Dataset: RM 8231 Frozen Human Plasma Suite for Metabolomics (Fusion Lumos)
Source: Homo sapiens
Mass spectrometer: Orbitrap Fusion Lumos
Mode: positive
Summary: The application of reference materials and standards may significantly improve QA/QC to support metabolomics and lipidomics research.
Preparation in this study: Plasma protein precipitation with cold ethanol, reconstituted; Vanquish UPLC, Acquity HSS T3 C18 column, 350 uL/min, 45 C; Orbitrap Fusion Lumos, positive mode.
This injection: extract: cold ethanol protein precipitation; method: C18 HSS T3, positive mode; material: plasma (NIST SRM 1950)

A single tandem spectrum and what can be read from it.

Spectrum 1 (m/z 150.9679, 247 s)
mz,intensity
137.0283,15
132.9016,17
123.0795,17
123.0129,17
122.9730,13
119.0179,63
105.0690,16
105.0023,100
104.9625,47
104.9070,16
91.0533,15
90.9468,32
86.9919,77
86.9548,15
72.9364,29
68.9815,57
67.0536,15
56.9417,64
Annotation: Likely iron adduct ion: FeC2H7O4+. This scan alone may not settle the call.
